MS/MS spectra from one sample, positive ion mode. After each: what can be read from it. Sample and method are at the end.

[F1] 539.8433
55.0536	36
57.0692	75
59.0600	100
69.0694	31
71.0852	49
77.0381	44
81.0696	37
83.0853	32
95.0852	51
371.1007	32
Low-mass fragments fit 95.0852 C7H11+, 83.0853 C6H11+, 81.0696 C6H9+, 71.0852 C5H11+, 59.0600 C2H7N2+. It comes off at 16.6 min.

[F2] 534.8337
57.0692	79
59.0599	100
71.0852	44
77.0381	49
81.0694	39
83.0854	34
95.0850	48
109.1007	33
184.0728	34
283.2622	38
Low-mass fragments fit 83.0854 C6H11+, 71.0852 C5H11+, 59.0599 C2H7N2+. It comes off at 16.6 min.

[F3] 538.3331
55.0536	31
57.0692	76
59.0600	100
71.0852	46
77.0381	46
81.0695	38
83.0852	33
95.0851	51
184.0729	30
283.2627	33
Low-mass fragments fit 83.0852 C6H11+, 81.0695 C6H9+, 71.0852 C5H11+, 59.0600 C2H7N2+. It comes off at 16.6 min.

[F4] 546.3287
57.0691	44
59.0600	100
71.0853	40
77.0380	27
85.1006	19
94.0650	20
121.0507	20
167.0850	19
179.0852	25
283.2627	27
Low-mass fragments fit 94.0650 C6H8N+, 71.0853 C5H11+, 59.0600 C2H7N2+. It comes off at 16.6 min.

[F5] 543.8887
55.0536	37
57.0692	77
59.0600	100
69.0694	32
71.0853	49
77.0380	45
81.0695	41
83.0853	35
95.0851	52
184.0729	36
Low-mass fragments fit 83.0853 C6H11+, 81.0695 C6H9+, 71.0853 C5H11+, 59.0600 C2H7N2+. It comes off at 16.6 min.

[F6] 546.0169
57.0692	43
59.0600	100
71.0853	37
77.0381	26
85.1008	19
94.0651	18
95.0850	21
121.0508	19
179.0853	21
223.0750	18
Low-mass fragments fit 94.0651 C6H8N+, 85.1008 C6H13+, 71.0853 C5H11+, 59.0600 C2H7N2+. It comes off at 16.6 min.

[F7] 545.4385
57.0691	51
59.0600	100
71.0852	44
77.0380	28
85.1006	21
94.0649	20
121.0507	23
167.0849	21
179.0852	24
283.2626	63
Low-mass fragments fit 94.0649 C6H8N+, 71.0852 C5H11+, 59.0600 C2H7N2+. It comes off at 16.7 min.

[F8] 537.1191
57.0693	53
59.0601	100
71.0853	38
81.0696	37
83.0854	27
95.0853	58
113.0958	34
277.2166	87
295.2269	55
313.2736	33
Low-mass fragments fit 113.0958 C7H13O+, 95.0853 C7H11+, 83.0854 C6H11+, 81.0696 C6H9+, 71.0853 C5H11+, 59.0601 C2H7N2+. It comes off at 16.6 min.

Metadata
Study organism: Water
Sample: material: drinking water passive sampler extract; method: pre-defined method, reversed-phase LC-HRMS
